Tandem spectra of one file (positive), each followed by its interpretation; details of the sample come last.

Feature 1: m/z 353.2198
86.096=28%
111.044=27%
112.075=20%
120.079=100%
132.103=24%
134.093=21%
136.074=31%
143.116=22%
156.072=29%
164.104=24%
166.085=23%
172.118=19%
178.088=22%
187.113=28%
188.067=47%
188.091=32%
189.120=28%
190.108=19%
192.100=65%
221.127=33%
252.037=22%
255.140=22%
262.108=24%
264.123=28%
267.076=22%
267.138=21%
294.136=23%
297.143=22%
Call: Low-mass fragments fit 86.096 C5H12N+. Retention 32 s.

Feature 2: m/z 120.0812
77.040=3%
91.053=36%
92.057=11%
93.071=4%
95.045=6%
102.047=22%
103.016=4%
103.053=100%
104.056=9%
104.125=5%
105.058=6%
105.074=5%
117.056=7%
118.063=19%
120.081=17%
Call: Composition C8H10N+; not identified further. A better scan would help confirm this. Retention 33 s.
Annotated peaks: 91.053 C7H7+ (loss of CH3N); 93.071 C7H9+ (loss of HCN); 102.047 C8H6+•; 103.053 C8H7+ (loss of NH3); 120.081 C8H10N+ precursor

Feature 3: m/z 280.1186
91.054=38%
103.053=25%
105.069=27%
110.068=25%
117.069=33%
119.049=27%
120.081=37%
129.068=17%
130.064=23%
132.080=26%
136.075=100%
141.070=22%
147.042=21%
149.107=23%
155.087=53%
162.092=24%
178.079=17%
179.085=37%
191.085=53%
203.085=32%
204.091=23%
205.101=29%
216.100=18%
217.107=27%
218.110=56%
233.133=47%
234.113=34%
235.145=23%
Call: Ion C14H18NO5+, likely [M+H]+ of C14H17NO5; structure open. Much of the strong signal is not assigned to this ion. Retention 35 s.

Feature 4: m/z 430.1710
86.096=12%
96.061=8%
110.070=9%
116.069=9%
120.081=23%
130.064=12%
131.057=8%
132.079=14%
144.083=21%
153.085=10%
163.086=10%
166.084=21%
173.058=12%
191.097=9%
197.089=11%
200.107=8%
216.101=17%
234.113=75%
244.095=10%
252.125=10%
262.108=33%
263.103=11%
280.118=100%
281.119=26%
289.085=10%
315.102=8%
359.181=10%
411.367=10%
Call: Ion C19H28NO10+, likely [M+H]+ of C19H27NO10; structure open. A better scan would help confirm this. Retention 40 s.
Annotated peaks: 86.096 C5H12N+; 120.081 C8H10N+; 130.064 C9H8N+; 200.107 C13H14NO+; 216.101 C13H14NO2+; 234.113 C13H16NO3+ (loss of C6H12O7); 262.108 C14H16NO4+ (loss of C5H12O6); 280.118 C14H18NO5+ (loss of C5H10O5)

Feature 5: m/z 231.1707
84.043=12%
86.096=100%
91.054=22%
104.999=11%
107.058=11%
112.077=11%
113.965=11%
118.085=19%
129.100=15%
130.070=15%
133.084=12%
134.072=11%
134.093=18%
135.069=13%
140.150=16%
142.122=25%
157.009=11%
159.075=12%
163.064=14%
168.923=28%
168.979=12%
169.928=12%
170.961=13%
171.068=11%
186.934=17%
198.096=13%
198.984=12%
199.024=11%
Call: Ion formula probably C11H23N2O3+. A better scan would help confirm this. Much of the strong signal is not assigned to this ion. Retention 40 s.

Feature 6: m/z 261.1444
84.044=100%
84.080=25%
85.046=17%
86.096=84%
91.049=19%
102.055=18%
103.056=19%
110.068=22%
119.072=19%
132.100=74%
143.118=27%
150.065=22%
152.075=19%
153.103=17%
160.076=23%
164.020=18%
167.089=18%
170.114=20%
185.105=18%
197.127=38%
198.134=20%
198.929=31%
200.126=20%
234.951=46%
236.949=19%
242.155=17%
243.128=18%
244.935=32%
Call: Ion C11H21N2O5+, likely [M+H]+ of C11H20N2O5; structure open. Retention 41 s.

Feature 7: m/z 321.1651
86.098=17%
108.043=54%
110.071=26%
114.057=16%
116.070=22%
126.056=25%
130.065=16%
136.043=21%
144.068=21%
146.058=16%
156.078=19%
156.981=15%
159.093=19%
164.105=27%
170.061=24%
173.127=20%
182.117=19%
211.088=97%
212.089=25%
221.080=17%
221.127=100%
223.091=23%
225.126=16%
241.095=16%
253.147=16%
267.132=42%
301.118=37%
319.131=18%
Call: Ion formula probably C13H25N2O7+. This spectrum alone may not be enough to confirm it. Retention 46 s.

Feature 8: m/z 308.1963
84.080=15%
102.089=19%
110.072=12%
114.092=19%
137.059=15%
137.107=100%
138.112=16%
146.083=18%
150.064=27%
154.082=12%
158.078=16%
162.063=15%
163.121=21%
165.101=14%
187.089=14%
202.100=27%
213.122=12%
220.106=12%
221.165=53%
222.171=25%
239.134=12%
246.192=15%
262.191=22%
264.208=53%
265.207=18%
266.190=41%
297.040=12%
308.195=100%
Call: Ion formula probably C16H26N3O3+. Retention 49 s.
Annotated peaks: 84.080 C5H10N+; 110.072 C5H8N3+ (loss of C11H18O3); 114.092 C6H12NO+ (loss of C10H14N2O2); 137.059 C8H9O2+ (loss of C8H17N3O); 137.107 C8H13N2+ (loss of C8H13NO3); 146.083 C9H10N2+•; 165.101 C9H13N2O+ (loss of C7H13NO2); 202.100 C13H14O2+•; 213.122 C10H17N2O3+ (loss of C6H9N); 221.165 C13H21N2O+ (loss of C3H5NO2); 262.191 C15H24N3O+ (loss of CH2O2); 264.208 C15H26N3O+ (loss of CO2); 308.195 C16H26N3O3+ precursor

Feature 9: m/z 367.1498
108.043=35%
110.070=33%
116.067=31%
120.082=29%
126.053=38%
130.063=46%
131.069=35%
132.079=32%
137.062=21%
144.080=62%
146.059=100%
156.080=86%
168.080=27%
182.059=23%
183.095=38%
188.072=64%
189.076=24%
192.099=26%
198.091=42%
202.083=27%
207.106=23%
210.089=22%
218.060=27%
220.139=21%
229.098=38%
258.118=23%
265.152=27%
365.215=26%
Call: Composition C17H23N2O7+; not identified further. Retention 49 s.

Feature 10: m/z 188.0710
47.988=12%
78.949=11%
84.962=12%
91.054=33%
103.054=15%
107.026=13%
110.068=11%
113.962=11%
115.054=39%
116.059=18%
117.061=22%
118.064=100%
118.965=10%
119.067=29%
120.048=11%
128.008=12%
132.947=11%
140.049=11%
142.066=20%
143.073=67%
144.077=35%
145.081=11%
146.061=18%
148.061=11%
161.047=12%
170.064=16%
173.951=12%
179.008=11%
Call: Composition C11H10NO2+; not identified further. Retention 50 s.

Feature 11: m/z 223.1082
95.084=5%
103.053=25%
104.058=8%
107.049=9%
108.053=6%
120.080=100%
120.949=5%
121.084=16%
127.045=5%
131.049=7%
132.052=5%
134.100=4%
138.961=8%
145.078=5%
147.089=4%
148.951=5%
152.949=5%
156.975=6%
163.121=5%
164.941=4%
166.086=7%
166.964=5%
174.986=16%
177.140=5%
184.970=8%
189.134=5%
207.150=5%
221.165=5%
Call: Ion C11H15N2O3+, likely [M+H]+ of C11H14N2O3; structure open. Likely class: Carboxylic acids and derivatives. Retention 50 s.
Candidates for C11H14N2O3 [M+H]+, with the chance of each: 26% Glycyl-phenylalanine, NCC(=O)NC(Cc1ccccc1)C(=O)O; 5% 2-(methylcarbamoylamino)-3-phenylpropanoic acid, CNC(=O)NC(Cc1ccccc1)C(=O)O; 69% none of these
Annotated peaks: 107.049 C7H7O+ (loss of C4H8N2O2); 120.080 C8H10N+ (loss of C3H5NO3); 131.049 C9H7O+ (loss of C2H8N2O2); 166.086 C9H12NO2+ (loss of C2H3NO)

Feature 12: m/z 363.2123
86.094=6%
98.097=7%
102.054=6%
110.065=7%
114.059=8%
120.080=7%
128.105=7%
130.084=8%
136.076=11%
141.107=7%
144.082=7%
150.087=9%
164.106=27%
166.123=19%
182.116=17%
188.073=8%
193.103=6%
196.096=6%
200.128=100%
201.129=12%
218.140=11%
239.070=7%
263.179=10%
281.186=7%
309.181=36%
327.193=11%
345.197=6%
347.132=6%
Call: Ion formula probably C16H31N2O7+. Retention 57 s.
Candidates for C16H30N2O7 [M+H]+, with the chance of each: 17% CC(C)C(NC(=O)C(NCC1(O)OCCC(O)C1O)C(C)C)C(=O)O (in silico); 83% none of these
Annotated peaks: 98.097 C6H12N+; 102.054 C4H8NO2+; 120.080 C8H10N+; 136.076 C8H10NO+; 144.082 C10H10N+; 164.106 C10H14NO+ (loss of C6H17NO6); 166.123 C10H16NO+ (loss of C6H15NO6); 196.096 C10H14NO3+ (loss of C6H17NO4); 200.128 C10H18NO3+ (loss of C6H13NO4); 218.140 C10H20NO4+ (loss of C6H11NO3); 281.186 C15H25N2O3+ (loss of CH6O4); 309.181 C16H25N2O4+ (loss of 3 H2O); 327.193 C16H27N2O5+ (loss of 2 H2O)

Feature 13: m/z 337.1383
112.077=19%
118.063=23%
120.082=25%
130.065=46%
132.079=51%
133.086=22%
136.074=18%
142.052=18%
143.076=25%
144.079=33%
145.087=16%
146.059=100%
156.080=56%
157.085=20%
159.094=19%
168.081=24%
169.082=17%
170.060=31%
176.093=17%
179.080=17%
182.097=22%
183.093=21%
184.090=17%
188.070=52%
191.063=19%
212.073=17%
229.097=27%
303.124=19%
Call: Ion formula probably C16H21N2O6+. A better scan would help confirm this. Retention 57 s.
Annotated peaks: 120.082 C8H10N+; 130.065 C9H8N+; 133.086 C6H13O3+; 142.052 C9H6N2+•; 145.087 C7H13O3+ (loss of C9H8N2O3); 146.059 C9H8NO+ (loss of C7H13NO5); 156.080 C11H10N+ (loss of C5H11NO6); 168.081 C12H10N+ (loss of C4H11NO6); 169.082 C4H13N2O5+ (loss of C12H8O); 170.060 C11H8NO+ (loss of C5H13NO5); 176.093 C7H14NO4+ (loss of C9H7NO2); 182.097 C13H12N+ (loss of C3H9NO6); 183.093 C12H11N2+ (loss of C4H10O6); 188.070 C11H10NO2+ (loss of C5H11NO4); 229.097 C13H13N2O2+ (loss of C3H8O4)

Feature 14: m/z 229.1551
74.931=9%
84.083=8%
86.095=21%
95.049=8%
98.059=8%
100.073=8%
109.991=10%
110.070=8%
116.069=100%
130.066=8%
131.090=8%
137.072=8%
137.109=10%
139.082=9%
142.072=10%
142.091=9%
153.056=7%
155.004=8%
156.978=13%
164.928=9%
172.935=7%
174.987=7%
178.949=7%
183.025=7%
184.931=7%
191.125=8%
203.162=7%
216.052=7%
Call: Composition C11H21N2O3+; not identified further. A better scan would help confirm this. Much of the strong signal is not assigned to this ion. Retention 60 s.

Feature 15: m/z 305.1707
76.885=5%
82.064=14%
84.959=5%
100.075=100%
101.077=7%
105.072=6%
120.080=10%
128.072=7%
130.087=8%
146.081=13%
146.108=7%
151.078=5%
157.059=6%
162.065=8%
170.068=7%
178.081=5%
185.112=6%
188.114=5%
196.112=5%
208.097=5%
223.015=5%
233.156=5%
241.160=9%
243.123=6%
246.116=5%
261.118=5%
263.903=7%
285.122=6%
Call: Ion C13H25N2O6+, likely [M+H]+ of C13H24N2O6; structure open. A better scan would help confirm this. Retention 63 s.
Annotated peaks: 100.075 C5H10NO+; 120.080 C8H10N+ (loss of C5H15NO6); 130.087 C6H12NO2+ (loss of C7H13NO4); 146.081 C6H12NO3+ (loss of C7H13NO3); 208.097 C11H14NO3+ (loss of C2H11NO3); 243.123 C12H19O5+ (loss of CH6N2O)

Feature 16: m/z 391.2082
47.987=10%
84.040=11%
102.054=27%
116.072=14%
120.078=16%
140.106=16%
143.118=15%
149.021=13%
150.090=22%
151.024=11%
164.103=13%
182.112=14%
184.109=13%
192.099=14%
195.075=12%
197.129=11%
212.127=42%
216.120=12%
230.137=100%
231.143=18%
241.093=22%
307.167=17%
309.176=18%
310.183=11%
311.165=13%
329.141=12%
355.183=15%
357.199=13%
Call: Ion formula probably C17H31N2O8+. A better scan would help confirm this. Retention 72 s.
Candidates for C17H30N2O8 [M+H]+, with the chance of each: 11% CC(C)CC(NCC(=O)C(O)C(O)C(O)CO)C(=O)N1CCCC1C(=O)O (in silico); 89% none of these
Annotated peaks: 102.054 C4H8NO2+; 140.106 C8H14NO+; 143.118 C7H15N2O+; 151.024 C4H7O6+; 197.129 C10H17N2O2+ (loss of C7H14O6); 212.127 C11H18NO3+ (loss of C6H13NO5); 230.137 C11H20NO4+ (loss of C6H11NO4); 241.093 C11H15NO5+•; 307.167 C16H23N2O4+ (loss of CH8O4)

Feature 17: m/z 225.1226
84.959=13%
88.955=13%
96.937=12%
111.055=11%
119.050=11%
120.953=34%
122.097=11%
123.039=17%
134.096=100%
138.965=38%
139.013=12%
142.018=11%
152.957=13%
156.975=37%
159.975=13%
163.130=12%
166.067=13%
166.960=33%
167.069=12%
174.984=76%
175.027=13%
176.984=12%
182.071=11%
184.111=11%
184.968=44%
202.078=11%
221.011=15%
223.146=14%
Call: Ion formula probably C11H17N2O3+. A better scan would help confirm this. Much of the strong signal is not assigned to this ion. Retention 72 s.

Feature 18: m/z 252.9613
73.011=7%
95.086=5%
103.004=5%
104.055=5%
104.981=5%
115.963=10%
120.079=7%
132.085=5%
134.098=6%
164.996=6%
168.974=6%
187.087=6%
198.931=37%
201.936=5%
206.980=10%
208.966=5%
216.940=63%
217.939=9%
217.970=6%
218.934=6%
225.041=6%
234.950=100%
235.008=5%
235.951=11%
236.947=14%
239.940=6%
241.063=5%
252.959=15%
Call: Likely inorganic or metal-containing ion. A better scan would help confirm this. Retention 76 s.

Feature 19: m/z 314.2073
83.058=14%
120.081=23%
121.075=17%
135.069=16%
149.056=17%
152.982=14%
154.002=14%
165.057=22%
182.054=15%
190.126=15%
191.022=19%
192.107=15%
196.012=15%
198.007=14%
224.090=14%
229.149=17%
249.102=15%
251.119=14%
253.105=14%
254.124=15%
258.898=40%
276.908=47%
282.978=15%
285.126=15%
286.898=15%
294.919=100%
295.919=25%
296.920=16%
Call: Low-mass fragments fit 120.081 C8H10N+. Retention 76 s.

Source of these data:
Organism or sample type: Mus musculus
Acquired on: maXis
Sample metadata: treatment stage: Treatment; time: day of treatment: d5; method: C18 reverse phase, positive ESI LC-MS/MS; material: feces; treatment: HMO in drinking water
